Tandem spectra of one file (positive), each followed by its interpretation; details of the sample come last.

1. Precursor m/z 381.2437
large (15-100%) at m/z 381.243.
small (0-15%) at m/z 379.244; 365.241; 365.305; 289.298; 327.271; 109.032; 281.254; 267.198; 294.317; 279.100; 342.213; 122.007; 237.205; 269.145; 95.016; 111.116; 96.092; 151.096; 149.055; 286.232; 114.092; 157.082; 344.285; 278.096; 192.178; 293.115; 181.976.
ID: Best ion formula, uncertain: C23H34NaO3+. This ion alone may not settle the call. Retention 5.5 min.

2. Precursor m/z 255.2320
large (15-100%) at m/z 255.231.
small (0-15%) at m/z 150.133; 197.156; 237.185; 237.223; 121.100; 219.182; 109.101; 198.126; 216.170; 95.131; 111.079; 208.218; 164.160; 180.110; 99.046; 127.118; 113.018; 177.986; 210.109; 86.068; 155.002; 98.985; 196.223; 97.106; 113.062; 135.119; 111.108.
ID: Best ion formula, uncertain: C16H31O2+. Retention 5.5 min.

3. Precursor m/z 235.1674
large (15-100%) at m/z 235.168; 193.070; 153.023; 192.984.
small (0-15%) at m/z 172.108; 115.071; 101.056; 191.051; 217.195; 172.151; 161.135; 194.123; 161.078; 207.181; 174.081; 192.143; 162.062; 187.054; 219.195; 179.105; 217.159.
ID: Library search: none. No formula scored well. Mass differences fit H2O to 217.159, C4H8 to 179.105. Retention 5.6 min.

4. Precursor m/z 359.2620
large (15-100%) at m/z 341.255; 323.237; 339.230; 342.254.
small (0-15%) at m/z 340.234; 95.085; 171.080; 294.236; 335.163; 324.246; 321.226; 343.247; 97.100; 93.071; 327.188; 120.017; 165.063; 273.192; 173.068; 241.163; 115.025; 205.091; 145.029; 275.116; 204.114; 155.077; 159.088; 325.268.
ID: Best ion formula, uncertain: C23H35O3+. A better scan would help confirm this. Retention 5.6 min.

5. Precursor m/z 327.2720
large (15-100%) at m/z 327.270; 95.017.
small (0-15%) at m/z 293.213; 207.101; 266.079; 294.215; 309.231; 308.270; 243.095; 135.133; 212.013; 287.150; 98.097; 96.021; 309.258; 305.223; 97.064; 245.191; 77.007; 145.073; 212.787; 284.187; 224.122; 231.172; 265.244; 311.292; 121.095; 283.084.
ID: Best ion formula, uncertain: C23H35O+. May be an in-source fragment. Retention 5.6 min.

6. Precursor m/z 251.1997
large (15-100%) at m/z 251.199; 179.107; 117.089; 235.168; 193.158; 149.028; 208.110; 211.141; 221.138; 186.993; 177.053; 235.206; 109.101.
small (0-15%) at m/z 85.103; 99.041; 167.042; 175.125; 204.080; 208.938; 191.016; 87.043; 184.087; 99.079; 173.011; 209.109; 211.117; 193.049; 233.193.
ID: Best ion formula, uncertain: C16H27O2+. Retention 5.6 min.

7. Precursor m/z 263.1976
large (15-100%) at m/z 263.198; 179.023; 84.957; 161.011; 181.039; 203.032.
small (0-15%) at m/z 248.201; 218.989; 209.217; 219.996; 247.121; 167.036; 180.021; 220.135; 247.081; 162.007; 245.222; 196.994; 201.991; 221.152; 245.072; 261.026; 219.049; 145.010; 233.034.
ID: Best ion formula, uncertain: C15H28NaO2+. This ion alone may not settle the call. Some main peaks are unassigned, so the spectrum may be mixed. Retention 5.6 min.

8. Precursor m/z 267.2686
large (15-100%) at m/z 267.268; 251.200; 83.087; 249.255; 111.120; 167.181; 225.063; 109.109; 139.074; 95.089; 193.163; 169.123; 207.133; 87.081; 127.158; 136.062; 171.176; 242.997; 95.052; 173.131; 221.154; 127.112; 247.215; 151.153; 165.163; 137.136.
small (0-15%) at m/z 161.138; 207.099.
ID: Best ion formula, uncertain: C18H35O+. Some main peaks are unassigned, so the spectrum may be mixed. Retention 5.6 min.

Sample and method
Acquired on: maXis
Study design: Skin swabs from healthy women were analysed by LC-MS/MS to study chemical changes on facial skin relevant to a beauty product. Samples come from several skin sites (A and B series, sites 01-03) across panelists and plates, with blanks and a reference personal care product.
Sample: method: C18 reverse phase, ESI positive, maXis; run type: blank
Dataset: Shiseido skin samples
Tags: skin, beauty products
Repository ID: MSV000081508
